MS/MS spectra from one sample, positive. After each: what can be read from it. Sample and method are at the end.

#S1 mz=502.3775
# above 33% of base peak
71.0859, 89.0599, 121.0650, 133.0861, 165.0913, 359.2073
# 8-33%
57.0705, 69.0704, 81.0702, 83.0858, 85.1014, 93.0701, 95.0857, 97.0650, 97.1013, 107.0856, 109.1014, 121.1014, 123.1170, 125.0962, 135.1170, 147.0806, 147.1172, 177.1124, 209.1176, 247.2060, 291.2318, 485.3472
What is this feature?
[M+NH4]+ of C27H48O7; a weak lead is CCCCCCCCCc1ccc(OCCOCCOCCOCCOCCOCCO)cc1 or something close to it. Estimated probability 0.52. Retention 5.4 min.
Candidates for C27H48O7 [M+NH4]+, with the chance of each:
  CCCCCCCCCc1ccc(OCCOCCOCCOCCOCCOCCO)cc1, p=0.19
  CCCCCCC(C)(C)c1ccc(OCCOCCOCCOCCOCCOCCO)cc1, p=0.06
  CCCCCCCCCc1ccccc1OCCOCCOCCOCCOCCOCCO, p=0.03
  something else, p=0.72

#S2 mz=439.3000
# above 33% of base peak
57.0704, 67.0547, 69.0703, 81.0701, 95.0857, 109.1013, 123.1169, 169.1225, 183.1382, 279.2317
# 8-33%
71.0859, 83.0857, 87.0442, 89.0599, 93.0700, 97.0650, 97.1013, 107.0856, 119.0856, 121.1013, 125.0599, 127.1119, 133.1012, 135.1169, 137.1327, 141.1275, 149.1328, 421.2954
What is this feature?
By mass alone: 109.1013 C8H13+, 95.0857 C7H11+, 81.0701 C6H9+. No confident formula. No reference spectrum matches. Retention 5.4 min.

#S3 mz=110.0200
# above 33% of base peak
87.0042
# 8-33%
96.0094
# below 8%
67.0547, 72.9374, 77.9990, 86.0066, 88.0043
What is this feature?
Likely magnesium adduct ion: MgC2H4N3O+. This scan alone may not settle the call. Estimated probability 0.90. Retention 5.4 min.

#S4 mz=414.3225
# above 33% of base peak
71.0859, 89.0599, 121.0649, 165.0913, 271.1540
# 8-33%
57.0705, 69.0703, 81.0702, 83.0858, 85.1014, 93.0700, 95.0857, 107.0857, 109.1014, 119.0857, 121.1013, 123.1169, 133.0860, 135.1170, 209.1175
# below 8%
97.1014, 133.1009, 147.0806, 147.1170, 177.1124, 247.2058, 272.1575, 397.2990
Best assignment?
[M+NH4]+ of C23H40O5; a weak lead is nonoxynol 4, CCCCCCCCCc1ccc(OCCOCCOCCOCCO)cc1 or something close to it. Estimated probability 0.50. Retention 5.4 min.
Candidates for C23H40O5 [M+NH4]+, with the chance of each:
  CCCCCCC(C)(C)c1ccc(OCCOCCOCCOCCO)cc1, p=0.30
  nonoxynol 4, CCCCCCCCCc1ccc(OCCOCCOCCOCCO)cc1, p=0.19
  something else, p=0.51

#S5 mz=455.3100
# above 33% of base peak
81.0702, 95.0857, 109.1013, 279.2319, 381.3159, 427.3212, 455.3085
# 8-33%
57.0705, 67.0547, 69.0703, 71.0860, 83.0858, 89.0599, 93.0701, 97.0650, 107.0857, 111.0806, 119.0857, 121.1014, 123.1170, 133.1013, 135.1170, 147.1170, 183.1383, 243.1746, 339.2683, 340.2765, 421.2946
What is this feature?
By mass alone: 109.1013 C8H13+, 95.0857 C7H11+, 81.0702 C6H9+. No confident formula. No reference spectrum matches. Retention 5.4 min.

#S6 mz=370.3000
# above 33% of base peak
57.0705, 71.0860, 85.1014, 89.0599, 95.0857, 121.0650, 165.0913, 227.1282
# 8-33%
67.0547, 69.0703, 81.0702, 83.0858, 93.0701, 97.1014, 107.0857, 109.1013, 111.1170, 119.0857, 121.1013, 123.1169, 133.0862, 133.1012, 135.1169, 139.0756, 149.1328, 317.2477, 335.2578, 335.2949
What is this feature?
By mass alone: 89.0599 C4H9O2+, 85.1014 C6H13+, 71.0860 C5H11+. Often a marker: 89.0599 (polyethylene glycol unit); isomers are possible. No confident formula. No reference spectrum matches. Retention 5.4 min.

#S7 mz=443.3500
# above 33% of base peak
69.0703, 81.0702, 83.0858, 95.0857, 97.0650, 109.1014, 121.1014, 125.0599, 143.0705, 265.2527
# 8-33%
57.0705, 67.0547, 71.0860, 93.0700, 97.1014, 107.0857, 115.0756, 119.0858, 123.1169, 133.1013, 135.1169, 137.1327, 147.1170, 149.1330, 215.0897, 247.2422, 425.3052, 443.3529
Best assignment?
Best ion formula, uncertain: C29H47O3+. This scan alone may not settle the call. Estimated probability 0.86. Retention 5.4 min.

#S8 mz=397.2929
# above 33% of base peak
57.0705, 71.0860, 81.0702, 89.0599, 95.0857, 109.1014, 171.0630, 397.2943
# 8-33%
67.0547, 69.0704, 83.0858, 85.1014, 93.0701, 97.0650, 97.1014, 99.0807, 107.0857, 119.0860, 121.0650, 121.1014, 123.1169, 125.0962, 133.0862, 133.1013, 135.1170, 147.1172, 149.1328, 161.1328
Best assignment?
Likely formula C23H40O5 ([M+H]+, ion C23H41O5+). This scan alone may not settle the call. Estimated probability 0.88. Retention 5.4 min.
Candidates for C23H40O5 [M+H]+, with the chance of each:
  CCCCCCC(C)(C)c1ccc(OCCOCCOCCOCCO)cc1, p=0.14
  nonoxynol 4, CCCCCCCCCc1ccc(OCCOCCOCCOCCO)cc1, p=0.12
  something else, p=0.74

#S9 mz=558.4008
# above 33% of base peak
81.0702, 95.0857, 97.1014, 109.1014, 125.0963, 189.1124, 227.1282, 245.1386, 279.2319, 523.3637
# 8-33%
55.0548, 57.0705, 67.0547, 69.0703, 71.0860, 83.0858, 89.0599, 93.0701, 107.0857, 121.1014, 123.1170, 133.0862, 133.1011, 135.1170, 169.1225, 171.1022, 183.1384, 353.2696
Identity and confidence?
Neutral losses: H2O + NH3 to 523.3637. Best ion formula, uncertain: C30H56NO8+. Retention 5.4 min.

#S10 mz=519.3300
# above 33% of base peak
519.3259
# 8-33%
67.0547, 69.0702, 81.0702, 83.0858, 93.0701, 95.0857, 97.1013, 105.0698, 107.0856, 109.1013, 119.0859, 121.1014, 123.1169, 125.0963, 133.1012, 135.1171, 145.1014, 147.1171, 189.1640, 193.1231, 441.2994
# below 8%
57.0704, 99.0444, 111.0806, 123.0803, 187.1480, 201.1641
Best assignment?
By mass alone: 109.1013 C8H13+, 95.0857 C7H11+, 81.0702 C6H9+. Ranked ion formulas (unconfirmed): C30H47O7+, score 0.45. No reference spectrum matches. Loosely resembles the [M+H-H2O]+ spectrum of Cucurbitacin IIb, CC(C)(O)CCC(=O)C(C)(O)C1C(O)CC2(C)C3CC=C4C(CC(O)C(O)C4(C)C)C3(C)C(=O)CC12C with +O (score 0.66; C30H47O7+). Retention 5.5 min.

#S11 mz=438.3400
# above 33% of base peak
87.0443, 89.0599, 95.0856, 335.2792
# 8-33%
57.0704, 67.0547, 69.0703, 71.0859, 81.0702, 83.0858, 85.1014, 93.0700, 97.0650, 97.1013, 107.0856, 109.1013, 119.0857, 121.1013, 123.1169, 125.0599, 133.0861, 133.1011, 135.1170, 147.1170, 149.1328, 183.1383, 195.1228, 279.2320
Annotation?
By mass alone: 95.0856 C7H11+, 89.0599 C4H9O2+, 87.0443 C4H7O2+. Often a marker: 89.0599 (polyethylene glycol unit); isomers are possible. Ranked ion formulas (unconfirmed): C22H48NO7+, score 0.29. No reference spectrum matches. Retention 5.5 min.

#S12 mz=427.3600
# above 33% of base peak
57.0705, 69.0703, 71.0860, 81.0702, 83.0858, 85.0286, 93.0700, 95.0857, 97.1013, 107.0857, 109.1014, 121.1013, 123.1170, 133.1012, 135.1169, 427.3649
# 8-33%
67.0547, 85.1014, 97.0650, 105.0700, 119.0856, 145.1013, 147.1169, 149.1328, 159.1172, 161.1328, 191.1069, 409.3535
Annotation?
By mass alone: 109.1014 C8H13+, 95.0857 C7H11+, 81.0702 C6H9+. Ranked ion formulas (unconfirmed): C26H51O2S+, score 0.46. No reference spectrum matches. Retention 5.5 min.

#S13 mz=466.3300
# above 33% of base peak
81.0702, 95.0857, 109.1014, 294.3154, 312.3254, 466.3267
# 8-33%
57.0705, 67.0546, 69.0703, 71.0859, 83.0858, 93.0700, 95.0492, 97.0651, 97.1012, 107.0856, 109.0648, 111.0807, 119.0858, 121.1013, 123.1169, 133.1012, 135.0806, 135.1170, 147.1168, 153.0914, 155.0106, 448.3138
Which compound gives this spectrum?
Likely formula C23H48NO6P ([M+H]+, ion C23H49NO6P+). This scan alone may not settle the call. Estimated probability 0.72. Retention 5.5 min.

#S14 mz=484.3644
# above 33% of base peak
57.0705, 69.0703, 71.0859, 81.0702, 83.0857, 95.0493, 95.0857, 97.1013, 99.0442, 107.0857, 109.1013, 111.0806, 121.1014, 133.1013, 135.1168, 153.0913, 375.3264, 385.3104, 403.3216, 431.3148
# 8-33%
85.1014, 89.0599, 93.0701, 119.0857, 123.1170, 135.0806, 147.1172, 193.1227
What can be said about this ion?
Best ion formula, uncertain: C27H50NO6+. Another ion of the same compound would help confirm this. Estimated probability 0.75. Retention 5.5 min.

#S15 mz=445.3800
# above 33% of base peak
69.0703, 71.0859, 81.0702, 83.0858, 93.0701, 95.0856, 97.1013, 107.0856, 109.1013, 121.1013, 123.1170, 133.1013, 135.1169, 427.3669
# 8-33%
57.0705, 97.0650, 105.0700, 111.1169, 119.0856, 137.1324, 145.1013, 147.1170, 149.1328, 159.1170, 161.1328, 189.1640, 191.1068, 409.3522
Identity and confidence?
By mass alone: 109.1013 C8H13+, 95.0856 C7H11+, 81.0702 C6H9+. Ranked ion formulas (unconfirmed): C28H49N2O2+, score 0.83; C31H50Na+, score 0.08. The first would be C28H48N2O2 as [M+H]+. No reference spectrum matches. Retention 5.5 min.

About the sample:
Sample origin: Homo sapiens
Instrument: Q Exactive
Preparation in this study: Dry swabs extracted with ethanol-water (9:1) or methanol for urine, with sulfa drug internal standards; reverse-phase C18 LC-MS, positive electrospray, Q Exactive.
Clinical group: healthy
Method: C18 positive ESI, Q Exactive
Extract: ethanol-water (9:1)
Material: anal region
Title: Amerindians UrbanizationGradient
MassIVE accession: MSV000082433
